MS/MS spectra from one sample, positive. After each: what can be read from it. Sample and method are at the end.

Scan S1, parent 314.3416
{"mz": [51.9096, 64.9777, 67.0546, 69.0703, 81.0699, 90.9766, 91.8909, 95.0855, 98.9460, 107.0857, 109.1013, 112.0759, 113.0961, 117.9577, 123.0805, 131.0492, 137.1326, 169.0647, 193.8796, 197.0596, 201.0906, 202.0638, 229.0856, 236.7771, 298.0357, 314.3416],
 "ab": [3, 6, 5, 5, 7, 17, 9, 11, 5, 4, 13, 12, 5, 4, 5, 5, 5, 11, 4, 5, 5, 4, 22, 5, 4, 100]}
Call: Small ions: 113.0961 C7H13O+, 112.0759 C6H10NO+, 109.1013 C8H13+, 107.0857 C8H11+, 95.0855 C7H11+, 81.0699 C6H9+, 69.0703 C5H9+, 67.0546 C5H7+. Elutes at 4.4 min.

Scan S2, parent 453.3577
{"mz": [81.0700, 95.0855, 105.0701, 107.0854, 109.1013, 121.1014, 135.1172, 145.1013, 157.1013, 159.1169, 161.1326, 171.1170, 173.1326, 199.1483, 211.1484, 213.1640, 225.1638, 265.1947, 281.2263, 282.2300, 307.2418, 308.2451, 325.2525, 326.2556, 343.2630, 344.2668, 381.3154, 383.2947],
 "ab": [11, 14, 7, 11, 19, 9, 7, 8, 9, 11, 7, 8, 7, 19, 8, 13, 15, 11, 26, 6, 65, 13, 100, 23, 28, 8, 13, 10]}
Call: The ion is C27H49O5+. Some main peaks are unassigned, so the spectrum may be mixed. Elutes at 4.4 min.

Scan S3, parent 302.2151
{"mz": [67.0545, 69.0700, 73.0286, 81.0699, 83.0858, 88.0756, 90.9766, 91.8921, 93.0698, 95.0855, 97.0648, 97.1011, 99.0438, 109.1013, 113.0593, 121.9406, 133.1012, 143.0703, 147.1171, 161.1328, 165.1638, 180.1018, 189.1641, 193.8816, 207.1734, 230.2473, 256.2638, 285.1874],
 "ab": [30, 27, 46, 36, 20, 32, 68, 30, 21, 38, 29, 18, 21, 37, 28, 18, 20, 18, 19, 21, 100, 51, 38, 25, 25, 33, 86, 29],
 "assignment": ["C5H7+", "C5H9+", "C3H5O2+", "C6H9+", "C6H11+", "C4H10NO+", "", "", "C7H9+", "C7H11+", "C6H9O+", "C7H13+", "C5H7O2+", "C8H13+", "C6H9O2+", "", "C10H13+", "", "C11H15+", "C12H17+", "C12H21+", "", "C14H21+", "", "", "C14H32NO+", "", "C16H29O2S+"]}
Call: Ion formula probably C16H32NO2S+. A better scan would help confirm this. Elutes at 4.4 min.

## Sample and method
Sample origin: Homo sapiens
Instrument: Q Exactive
Study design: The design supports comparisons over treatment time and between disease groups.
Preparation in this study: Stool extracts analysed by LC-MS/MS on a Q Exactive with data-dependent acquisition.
Run details: time: week 4; clinical group: Crohn's disease; material: feces
Study: Untargeted Metabolomics Samples UCSD
Keywords: untargeted metabolomics, LCMS
MassIVE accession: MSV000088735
